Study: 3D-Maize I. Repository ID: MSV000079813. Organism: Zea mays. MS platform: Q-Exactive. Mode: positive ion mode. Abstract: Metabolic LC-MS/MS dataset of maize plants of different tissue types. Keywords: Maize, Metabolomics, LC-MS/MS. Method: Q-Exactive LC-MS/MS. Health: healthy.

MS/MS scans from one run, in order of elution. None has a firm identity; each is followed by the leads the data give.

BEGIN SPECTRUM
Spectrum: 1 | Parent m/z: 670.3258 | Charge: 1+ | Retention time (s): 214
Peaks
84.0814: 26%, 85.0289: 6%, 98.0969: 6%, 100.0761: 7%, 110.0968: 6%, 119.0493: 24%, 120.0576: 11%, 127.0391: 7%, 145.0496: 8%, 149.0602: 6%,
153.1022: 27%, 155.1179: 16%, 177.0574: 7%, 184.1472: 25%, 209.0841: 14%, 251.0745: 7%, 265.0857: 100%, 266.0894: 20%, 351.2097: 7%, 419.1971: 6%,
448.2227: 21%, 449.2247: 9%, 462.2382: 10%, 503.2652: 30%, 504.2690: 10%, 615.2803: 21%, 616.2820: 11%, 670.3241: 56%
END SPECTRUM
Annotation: By mass alone: 110.0968 C7H12N+, 100.0761 C5H10NO+, 98.0969 C6H12N+, 85.0289 C4H5O2+, 84.0814 C5H10N+. Possible markers: 84.0814 (lysine or pipecolate immonium).

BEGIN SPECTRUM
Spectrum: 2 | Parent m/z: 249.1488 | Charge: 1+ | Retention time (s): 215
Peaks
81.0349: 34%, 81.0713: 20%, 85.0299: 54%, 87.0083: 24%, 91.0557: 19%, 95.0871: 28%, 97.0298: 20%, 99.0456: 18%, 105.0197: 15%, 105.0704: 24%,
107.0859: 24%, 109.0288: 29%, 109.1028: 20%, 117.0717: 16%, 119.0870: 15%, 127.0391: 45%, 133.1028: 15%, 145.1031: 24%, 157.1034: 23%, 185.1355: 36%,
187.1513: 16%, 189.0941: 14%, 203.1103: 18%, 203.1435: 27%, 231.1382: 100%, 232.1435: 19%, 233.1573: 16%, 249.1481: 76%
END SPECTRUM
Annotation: Composition C15H21O3+; not identified further.

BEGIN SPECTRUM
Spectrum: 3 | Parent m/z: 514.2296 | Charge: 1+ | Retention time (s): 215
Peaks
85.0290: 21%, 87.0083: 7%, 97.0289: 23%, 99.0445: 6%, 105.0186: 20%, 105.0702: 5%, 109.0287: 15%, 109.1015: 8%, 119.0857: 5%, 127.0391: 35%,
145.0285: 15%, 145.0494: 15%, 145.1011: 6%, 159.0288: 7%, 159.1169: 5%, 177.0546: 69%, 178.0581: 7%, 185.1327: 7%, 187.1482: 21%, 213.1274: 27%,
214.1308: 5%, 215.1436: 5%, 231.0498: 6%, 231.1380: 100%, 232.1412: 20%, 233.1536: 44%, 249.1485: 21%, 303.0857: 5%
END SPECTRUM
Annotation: Likely formula C24H32O11 ([M+NH4]+, ion C24H36NO11+).
Peaks:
  249.1485 = C15H21O3+
  233.1536 = C15H21O2+
  231.1380 = C15H19O2+
  231.0498 = C9H11O7+
  215.1436 = C15H19O+
  213.1274 = C15H17O+
  187.1482 = C14H19+
  185.1327 = C14H17+
  177.0546 = C10H9O3+
  159.1169 = C12H15+
  159.0288 = C6H7O5+
  145.1011 = C11H13+
  145.0494 = C6H9O4+
  145.0285 = C9H5O2+
  127.0391 = C6H7O3+
  119.0857 = C9H11+
  109.1015 = C8H13+
  109.0287 = C6H5O2+
  105.0702 = C8H9+
  105.0186 = C3H5O4+
  99.0445 = C5H7O2+
  97.0289 = C5H5O2+
  87.0083 = C3H3O3+
  85.0290 = C4H5O2+

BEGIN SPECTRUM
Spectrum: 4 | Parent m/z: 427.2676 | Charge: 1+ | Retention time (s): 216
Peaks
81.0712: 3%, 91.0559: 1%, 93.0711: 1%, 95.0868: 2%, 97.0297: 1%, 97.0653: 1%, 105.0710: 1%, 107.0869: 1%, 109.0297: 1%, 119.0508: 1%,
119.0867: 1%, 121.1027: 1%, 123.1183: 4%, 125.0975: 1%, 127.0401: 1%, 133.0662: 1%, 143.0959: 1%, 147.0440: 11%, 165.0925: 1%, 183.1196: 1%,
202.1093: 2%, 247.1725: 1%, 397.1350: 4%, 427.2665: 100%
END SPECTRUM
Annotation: A weak lead: MG 18:1;O3, C21H40O7, [M+Na]+. This ion alone may not settle the call.
Peaks:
  427.2665 = C21H40NaO7+ precursor
  165.0925 = C10H13O2+
  147.0440 = C9H7O2+
  127.0401 = C6H7O3+
  119.0867 = C9H11+
  109.0297 = C6H5O2+
  105.0710 = C8H9+
  97.0653 = C6H9O+
  95.0868 = C7H11+
  93.0711 = C7H9+

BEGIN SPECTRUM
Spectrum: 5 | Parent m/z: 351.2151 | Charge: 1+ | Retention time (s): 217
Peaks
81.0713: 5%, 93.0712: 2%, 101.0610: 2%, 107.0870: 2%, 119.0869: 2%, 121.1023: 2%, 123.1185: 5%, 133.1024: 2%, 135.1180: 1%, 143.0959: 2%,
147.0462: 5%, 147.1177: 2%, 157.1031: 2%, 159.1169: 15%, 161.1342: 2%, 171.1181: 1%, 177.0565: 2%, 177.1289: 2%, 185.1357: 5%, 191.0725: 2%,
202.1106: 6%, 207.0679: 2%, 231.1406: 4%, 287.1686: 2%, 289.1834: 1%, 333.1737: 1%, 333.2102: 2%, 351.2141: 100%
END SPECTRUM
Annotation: By mass alone: 171.1181 C13H15+, 159.1169 C12H15+, 147.1177 C11H15+, 135.1180 C10H15+, 133.1024 C10H13+, 121.1023 C9H13+.

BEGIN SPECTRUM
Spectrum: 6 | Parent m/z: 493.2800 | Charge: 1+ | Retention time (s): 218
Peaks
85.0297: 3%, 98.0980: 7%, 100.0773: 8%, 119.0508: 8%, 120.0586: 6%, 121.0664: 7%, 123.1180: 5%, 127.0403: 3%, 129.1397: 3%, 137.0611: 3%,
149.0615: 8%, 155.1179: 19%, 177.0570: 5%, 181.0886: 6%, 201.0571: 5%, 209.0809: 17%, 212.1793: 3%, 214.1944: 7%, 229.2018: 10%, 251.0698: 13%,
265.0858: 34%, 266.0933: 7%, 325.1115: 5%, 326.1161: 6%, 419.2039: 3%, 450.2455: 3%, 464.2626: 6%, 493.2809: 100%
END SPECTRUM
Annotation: Tentative composition C27H41O8+. A better scan would help confirm this.

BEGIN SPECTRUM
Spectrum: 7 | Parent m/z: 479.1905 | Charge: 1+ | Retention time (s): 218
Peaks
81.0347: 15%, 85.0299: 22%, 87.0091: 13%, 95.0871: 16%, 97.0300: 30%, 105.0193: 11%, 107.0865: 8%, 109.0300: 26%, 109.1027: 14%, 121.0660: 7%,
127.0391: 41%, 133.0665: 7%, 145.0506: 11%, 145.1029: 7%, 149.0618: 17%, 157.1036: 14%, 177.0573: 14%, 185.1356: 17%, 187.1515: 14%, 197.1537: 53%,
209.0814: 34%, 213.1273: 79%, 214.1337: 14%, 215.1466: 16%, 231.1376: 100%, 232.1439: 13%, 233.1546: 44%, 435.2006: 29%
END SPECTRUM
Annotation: Tentative composition C24H31O10+. This ion alone may not settle the call.
Peaks:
  435.2006 = C23H31O8+ (CO2 lost)
  233.1546 = C15H21O2+
  231.1376 = C15H19O2+
  213.1273 = C15H17O+
  209.0814 = C11H13O4+
  197.1537 = C12H21O2+
  145.0506 = C6H9O4+
  127.0391 = C6H7O3+
  121.0660 = C8H9O+
  107.0865 = C8H11+
  105.0193 = C3H5O4+
  81.0347 = C5H5O+

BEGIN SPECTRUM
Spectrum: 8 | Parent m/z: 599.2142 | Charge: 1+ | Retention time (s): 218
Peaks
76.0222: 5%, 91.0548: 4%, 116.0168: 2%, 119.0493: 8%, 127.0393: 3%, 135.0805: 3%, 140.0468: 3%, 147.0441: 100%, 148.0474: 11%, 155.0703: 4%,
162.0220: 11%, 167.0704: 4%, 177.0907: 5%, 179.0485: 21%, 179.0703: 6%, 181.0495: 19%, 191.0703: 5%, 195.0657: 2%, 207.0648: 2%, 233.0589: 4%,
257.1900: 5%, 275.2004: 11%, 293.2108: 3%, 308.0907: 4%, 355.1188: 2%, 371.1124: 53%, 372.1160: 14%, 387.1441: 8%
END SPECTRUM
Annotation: Likely formula C31H34O12 ([M+H]+, ion C31H35O12+). This ion alone may not settle the call.
Peaks:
  387.1441 = C21H23O7+
  371.1124 = C20H19O7+
  275.2004 = C18H27O2+
  257.1900 = C18H25O+
  191.0703 = C11H11O3+
  181.0495 = C9H9O4+
  179.0703 = C10H11O3+
  177.0907 = C11H13O2+
  167.0704 = C9H11O3+
  147.0441 = C9H7O2+
  119.0493 = C8H7O+
  91.0548 = C7H7+

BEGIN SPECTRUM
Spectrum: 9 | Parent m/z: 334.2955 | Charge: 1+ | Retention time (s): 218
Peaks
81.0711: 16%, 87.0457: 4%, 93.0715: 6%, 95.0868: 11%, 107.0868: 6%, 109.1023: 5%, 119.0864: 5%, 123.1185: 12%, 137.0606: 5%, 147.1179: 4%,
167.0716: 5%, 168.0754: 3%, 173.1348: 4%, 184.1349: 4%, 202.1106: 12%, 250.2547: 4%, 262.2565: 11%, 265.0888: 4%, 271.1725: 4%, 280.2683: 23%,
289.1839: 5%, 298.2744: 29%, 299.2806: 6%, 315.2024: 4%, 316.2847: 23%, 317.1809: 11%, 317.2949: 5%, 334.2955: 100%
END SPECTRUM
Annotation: Tentative composition C18H40NO4+.

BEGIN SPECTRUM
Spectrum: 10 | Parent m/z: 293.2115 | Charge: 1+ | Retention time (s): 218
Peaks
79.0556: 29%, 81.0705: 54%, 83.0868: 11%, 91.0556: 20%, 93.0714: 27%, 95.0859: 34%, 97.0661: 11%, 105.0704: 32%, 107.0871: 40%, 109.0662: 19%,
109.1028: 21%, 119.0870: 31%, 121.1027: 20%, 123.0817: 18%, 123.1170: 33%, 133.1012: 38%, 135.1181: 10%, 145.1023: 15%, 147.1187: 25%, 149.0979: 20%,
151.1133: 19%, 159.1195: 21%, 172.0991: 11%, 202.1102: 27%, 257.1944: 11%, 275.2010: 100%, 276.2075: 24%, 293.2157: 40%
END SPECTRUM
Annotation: Composition C18H29O3+; not identified further. A better scan would help confirm this.

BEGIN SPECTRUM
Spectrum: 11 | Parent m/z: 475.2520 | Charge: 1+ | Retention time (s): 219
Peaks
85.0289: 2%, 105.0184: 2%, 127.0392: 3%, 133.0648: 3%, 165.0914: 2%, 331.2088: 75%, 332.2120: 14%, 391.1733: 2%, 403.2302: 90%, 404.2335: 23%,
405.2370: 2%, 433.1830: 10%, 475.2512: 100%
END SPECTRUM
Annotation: Tentative composition C21H40NaO10+.
Ranked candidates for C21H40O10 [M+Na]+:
  0.10 CCCCCC(=O)OCCOCCOCCOCCOCCOCCOCCC(=O)O
  0.04 C=CC(=O)OCCOCCOCCOCCOCCOCCOCCOCCOCC
  0.86 not listed
Peaks:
  475.2512 = C21H40NaO10+ precursor
  403.2302 = C18H36NaO8+ (C3H4O2 lost)
  331.2088 = C15H32NaO6+

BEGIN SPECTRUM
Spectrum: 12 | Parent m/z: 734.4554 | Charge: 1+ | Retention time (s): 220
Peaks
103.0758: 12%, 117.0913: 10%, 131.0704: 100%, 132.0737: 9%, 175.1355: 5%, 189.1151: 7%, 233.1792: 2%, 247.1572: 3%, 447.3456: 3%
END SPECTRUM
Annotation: Tentative composition C33H68NO16+. A better scan would help confirm this.
Peaks:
  131.0704 = C6H11O3+
  117.0913 = C6H13O2+
  103.0758 = C5H11O2+

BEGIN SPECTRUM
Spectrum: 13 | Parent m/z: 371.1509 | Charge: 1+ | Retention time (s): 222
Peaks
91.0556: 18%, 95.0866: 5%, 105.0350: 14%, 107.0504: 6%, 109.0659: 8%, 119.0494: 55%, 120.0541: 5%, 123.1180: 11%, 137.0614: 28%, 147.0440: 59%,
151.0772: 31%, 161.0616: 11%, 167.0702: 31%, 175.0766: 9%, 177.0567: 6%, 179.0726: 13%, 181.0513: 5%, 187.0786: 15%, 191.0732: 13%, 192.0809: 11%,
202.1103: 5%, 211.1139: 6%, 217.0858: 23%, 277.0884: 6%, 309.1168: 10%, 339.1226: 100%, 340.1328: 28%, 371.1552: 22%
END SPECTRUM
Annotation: By mass alone: 123.1180 C9H15+, 109.0659 C7H9O+, 95.0866 C7H11+.

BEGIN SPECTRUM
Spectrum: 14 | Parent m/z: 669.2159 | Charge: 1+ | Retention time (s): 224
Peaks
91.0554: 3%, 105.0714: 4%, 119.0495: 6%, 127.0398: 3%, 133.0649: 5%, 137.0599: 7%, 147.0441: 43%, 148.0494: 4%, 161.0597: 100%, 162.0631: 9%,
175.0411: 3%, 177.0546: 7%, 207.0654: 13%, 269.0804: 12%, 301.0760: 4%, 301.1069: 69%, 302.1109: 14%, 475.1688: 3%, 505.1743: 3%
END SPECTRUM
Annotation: Tentative composition C34H37O14+.
Peaks:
  301.1069 = C17H17O5+
  269.0804 = C16H13O4+
  207.0654 = C11H11O4+
  177.0546 = C10H9O3+
  161.0597 = C10H9O2+
  147.0441 = C9H7O2+
  137.0599 = C8H9O2+
  133.0649 = C9H9O+
  119.0495 = C8H7O+

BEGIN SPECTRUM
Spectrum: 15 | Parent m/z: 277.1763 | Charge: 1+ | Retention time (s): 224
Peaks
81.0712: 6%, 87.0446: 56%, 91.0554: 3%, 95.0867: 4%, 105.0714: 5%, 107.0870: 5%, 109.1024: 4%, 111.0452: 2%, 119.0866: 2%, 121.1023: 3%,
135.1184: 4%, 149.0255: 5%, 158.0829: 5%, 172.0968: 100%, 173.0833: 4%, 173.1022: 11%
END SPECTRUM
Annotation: Composition C12H25N2O5+; not identified further. A better scan would help confirm this.
Peaks:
  172.0968 = C8H14NO3+
  87.0446 = C4H7O2+

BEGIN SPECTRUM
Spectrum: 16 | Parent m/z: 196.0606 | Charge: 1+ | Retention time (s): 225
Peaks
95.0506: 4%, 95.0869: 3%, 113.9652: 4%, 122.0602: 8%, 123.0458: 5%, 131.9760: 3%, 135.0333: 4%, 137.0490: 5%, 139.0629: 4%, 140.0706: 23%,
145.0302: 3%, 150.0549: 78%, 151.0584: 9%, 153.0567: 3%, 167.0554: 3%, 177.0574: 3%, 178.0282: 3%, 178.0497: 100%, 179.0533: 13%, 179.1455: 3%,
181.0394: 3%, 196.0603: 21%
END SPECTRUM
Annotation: Likely formula C9H9NO4 ([M+H]+, ion C9H10NO4+). A better scan would help confirm this.
Ranked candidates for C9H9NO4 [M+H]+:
  0.37 2-Hydroxy-7-methoxy-2H-1,4-benzoxazin-3(4H)-one, COc1ccc2c(c1)OC(O)C(=O)N2
  0.63 not listed
Peaks:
  196.0603 = C9H10NO4+ precursor
  178.0497 = C9H8NO3+ (H2O lost)
  150.0549 = C8H8NO2+ (CH2O2 lost)
  140.0706 = C7H10NO2+ (C2O2 lost)
  122.0602 = C7H8NO+ (C2H2O3 lost)

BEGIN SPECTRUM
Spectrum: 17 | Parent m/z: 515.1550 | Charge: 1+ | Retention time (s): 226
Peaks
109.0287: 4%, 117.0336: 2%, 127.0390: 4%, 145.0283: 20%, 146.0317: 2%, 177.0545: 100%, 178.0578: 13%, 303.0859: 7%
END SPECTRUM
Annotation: Likely formula C26H26O11 ([M+H]+, ion C26H27O11+). Likely class: Cinnamic acids and derivatives.
Ranked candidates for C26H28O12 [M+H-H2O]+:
  0.09 COc1cc(C=CC(=O)OC2C(O)C(O)C(O)C(OC(=O)C=Cc3ccc(O)c(OC)c3)C2O)ccc1O
  0.06 COc1cc(C=CC(=O)OC2C(O)C(O)C(OC(=O)C=Cc3ccc(O)c(OC)c3)C(O)C2O)ccc1O
  0.85 not listed
Peaks:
  303.0859 = C16H15O6+
  177.0545 = C10H9O3+
  145.0283 = C9H5O2+

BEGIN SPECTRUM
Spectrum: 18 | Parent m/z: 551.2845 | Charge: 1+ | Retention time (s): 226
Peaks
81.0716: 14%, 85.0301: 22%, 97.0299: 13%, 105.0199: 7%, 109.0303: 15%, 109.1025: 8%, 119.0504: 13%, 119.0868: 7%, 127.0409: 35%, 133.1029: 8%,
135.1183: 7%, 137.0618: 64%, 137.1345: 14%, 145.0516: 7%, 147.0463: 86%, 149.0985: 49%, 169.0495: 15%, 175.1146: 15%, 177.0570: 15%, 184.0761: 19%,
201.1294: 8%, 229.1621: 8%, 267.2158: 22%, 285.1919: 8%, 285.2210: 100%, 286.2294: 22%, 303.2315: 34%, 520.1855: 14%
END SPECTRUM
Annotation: Likely formula C29H42O10 ([M+H]+, ion C29H43O10+). Some main peaks are unassigned, so the spectrum may be mixed.

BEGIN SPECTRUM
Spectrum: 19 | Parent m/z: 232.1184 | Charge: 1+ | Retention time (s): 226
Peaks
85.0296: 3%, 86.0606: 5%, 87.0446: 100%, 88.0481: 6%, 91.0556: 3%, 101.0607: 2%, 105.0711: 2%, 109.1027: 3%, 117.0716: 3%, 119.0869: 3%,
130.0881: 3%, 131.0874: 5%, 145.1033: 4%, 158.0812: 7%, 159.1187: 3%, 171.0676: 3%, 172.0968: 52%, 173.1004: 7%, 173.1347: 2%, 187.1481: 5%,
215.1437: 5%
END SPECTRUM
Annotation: [M+H]+ of C10H17NO5; best candidate, uncertain: 2-[acetyl(2-acetyloxyethyl)amino]ethyl acetate, CC(=O)OCCN(CCOC(C)=O)C(C)=O. This ion alone may not settle the call.
Peaks:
  172.0968 = C8H14NO3+ (C2H4O2 lost)
  158.0812 = C7H12NO3+ (C3H6O2 lost)
  87.0446 = C4H7O2+
  86.0606 = C4H8NO+
